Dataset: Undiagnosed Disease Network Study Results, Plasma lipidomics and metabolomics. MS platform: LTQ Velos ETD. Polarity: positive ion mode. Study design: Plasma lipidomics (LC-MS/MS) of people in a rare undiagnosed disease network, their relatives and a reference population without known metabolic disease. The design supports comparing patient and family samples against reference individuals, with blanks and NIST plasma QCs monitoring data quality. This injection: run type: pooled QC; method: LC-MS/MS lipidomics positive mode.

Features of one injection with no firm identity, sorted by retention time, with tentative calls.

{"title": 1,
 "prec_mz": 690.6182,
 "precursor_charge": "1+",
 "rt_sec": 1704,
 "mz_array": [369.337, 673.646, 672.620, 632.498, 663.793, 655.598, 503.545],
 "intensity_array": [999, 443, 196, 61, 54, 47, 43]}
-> Ion formula probably C47H80NO2+. A better scan would help confirm this. Estimated probability 0.75.
Fragment ions: 369.337 C26H43N+•

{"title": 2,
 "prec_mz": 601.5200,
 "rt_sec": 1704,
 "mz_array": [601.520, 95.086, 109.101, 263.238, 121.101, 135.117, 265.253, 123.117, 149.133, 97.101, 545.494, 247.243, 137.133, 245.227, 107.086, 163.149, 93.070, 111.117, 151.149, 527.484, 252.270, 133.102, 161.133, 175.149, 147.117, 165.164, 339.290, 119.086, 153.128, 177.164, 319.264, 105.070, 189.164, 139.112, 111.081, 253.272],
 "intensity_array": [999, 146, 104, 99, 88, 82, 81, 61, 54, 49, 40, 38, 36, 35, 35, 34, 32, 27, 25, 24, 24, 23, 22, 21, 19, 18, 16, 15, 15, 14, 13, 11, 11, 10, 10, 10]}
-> C39H69O4+; most likely C39H70O5 as [M+H-H2O]+. No structure assigned. Estimated probability 0.85.
Fragment ions: 93.070 C7H9+ | 95.086 C7H11+ | 97.101 C7H13+ | 105.070 C8H9+ | 107.086 C8H11+ | 109.101 C8H13+ | 111.081 C7H11O+ | 111.117 C8H15+ | 119.086 C9H11+ | 121.101 C9H13+ | 123.117 C9H15+ | 133.102 C10H13+ | 135.117 C10H15+ | 137.133 C10H17+ | 139.112 C9H15O+ | 147.117 C11H15+ | 149.133 C11H17+ | 151.149 C11H19+ | 153.128 C10H17O+ | 161.133 C12H17+ | 163.149 C12H19+ | 165.164 C12H21+ | 175.149 C13H19+ | 177.164 C13H21+ | 189.164 C14H21+ | 245.227 C18H29+ | 247.243 C18H31+ | 263.238 C18H31O+ | 265.253 C18H33O+ | 319.264 C21H35O2+ | 339.290 C21H39O3+ | 527.484 C36H63O2+ (C3H6O2 lost) | 545.494 C36H65O3+ (C3H4O lost) | 601.520 precursor

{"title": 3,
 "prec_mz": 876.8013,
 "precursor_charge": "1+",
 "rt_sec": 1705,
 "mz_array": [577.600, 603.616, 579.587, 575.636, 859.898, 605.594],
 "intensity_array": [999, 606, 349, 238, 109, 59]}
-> Ion formula probably C55H106NO6+. A better scan would help confirm this.

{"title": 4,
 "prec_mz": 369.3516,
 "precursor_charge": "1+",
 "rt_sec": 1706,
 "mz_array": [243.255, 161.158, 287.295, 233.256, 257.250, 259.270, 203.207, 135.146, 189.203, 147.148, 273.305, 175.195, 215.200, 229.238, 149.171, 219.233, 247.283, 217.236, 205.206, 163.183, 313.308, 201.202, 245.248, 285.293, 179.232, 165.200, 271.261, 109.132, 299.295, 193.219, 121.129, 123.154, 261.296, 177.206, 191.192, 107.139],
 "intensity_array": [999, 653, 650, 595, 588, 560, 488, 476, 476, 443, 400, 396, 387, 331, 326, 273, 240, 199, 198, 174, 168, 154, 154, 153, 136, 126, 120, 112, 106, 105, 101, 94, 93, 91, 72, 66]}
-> Ion formula probably C27H45+. A better scan would help confirm this. Much of the strong signal is not assigned to this ion.

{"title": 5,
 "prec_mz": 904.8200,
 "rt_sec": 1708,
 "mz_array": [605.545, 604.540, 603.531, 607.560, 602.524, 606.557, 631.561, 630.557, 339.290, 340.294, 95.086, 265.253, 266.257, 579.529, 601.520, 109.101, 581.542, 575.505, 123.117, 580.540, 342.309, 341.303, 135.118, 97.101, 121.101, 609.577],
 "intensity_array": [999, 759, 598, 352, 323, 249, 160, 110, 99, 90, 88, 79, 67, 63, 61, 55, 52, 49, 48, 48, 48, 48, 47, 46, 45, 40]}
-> Ion formula probably C57H108NO6+. What was isolated is the M+2 isotope of that ion.

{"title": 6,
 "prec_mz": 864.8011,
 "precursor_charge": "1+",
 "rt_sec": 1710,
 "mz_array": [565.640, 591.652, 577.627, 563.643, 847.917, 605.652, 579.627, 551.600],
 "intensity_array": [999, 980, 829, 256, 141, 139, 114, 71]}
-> Ion formula probably C54H106NO6+. A better scan would help confirm this.

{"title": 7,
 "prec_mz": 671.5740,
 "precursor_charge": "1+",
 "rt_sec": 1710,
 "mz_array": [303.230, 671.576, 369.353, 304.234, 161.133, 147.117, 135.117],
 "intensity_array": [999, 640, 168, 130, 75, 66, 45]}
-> A weak lead: CE 18:2, C45H76O2, [M+Na]+. Estimated probability 0.57.
Fragment ions: 135.117 C10H15+ | 147.117 C11H15+ | 161.133 C12H17+ | 303.230 C18H32NaO2+ | 369.353 C27H45+ | 671.576 precursor

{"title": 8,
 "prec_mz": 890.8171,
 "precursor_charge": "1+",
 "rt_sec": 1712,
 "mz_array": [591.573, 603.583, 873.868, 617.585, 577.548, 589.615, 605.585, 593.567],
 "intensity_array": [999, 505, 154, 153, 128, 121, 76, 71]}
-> C56H108NO6+; most likely C56H104O6 as [M+NH4]+. No structure assigned. A better scan would help confirm this. Estimated probability 0.73.
Fragment ions: 591.573 C39H75O3+ | 605.585 C40H77O3+ | 617.585 C41H77O3+

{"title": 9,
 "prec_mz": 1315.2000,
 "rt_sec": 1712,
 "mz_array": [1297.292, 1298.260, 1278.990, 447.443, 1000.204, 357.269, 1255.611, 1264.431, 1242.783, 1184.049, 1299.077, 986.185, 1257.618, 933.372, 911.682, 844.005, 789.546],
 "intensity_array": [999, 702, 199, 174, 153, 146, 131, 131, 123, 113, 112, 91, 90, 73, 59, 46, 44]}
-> Ion formula C90H156NO4+; adduct and structure open. This ion alone may not settle the call.

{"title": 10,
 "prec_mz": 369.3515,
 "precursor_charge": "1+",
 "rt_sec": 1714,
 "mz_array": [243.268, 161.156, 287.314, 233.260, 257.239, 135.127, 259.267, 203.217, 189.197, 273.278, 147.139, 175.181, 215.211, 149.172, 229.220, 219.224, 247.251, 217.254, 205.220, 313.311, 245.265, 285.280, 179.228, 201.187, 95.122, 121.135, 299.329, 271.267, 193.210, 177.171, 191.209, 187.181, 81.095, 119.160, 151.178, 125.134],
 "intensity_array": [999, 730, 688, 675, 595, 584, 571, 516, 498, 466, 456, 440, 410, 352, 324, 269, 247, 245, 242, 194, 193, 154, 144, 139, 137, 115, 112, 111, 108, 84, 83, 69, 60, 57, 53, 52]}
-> Ion formula probably C27H45+. A better scan would help confirm this. Much of the strong signal is not assigned to this ion.

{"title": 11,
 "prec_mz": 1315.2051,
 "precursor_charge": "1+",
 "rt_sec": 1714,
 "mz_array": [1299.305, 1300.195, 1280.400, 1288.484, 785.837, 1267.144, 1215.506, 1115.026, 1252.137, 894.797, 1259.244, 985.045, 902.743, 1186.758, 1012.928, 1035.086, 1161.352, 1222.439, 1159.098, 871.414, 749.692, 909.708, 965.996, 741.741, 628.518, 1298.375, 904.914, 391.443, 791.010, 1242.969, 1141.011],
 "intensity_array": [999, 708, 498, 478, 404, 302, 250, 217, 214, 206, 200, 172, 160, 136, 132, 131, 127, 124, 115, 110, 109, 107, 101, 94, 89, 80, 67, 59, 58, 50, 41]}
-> Ion formula probably C90H156NO4+. This ion alone may not settle the call. Much of the strong signal is not assigned to this ion.

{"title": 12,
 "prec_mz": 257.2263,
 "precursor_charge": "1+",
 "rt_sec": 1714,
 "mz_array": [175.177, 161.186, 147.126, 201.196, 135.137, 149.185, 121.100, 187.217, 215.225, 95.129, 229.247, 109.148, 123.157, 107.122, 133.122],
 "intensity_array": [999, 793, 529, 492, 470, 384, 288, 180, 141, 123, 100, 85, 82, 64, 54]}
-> Ion formula C19H29+; adduct and structure open. A better scan would help confirm this. Much of the strong signal is not assigned to this ion.

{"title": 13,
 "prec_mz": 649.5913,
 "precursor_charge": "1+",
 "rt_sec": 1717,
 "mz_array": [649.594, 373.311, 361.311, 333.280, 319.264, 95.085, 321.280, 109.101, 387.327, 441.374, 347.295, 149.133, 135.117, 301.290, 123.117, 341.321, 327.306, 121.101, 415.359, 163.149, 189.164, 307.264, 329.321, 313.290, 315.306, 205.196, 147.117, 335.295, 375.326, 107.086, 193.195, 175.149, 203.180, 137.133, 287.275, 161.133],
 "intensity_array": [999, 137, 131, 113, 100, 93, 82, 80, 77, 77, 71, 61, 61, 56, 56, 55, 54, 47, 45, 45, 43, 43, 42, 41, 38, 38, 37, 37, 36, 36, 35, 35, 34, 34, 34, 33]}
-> A weak lead: CE 18:2, C45H76O2, [M+H]+. Estimated probability 0.51.
Fragment ions: 95.085 C7H11+ | 107.086 C8H11+ | 109.101 C8H13+ | 121.101 C9H13+ | 123.117 C9H15+ | 135.117 C10H15+ | 137.133 C10H17+ | 147.117 C11H15+ | 149.133 C11H17+ | 161.133 C12H17+ | 163.149 C12H19+ | 175.149 C13H19+ | 189.164 C14H21+ | 193.195 C14H25+ | 203.180 C15H23+ | 205.196 C15H25+ | 287.275 C21H35+ | 301.290 C22H37+ | 307.264 C20H35O2+ | 313.290 C23H37+ | 315.306 C23H39+ | 319.264 C21H35O2+ | 321.280 C21H37O2+ | 327.306 C24H39+ | 329.321 C24H41+ | 333.280 C22H37O2+ | 335.295 C22H39O2+ | 341.321 C25H41+ | 347.295 C23H39O2+ | 361.311 C24H41O2+ | 373.311 C25H41O2+ | 375.326 C25H43O2+ | 387.327 C26H43O2+ | 415.359 C28H47O2+ | 441.374 C30H49O2+ | 649.594 precursor

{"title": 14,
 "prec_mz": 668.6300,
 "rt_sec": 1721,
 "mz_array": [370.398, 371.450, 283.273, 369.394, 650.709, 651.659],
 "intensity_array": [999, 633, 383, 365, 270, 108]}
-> Ion formula probably C45H82NO2+. A better scan would help confirm this.

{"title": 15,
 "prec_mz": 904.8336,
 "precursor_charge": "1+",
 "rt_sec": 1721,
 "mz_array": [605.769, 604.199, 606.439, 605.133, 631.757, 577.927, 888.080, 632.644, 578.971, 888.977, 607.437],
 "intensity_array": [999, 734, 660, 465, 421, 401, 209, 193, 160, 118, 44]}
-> Ion formula probably C57H110NO6+. Much of the strong signal is not assigned to this ion.
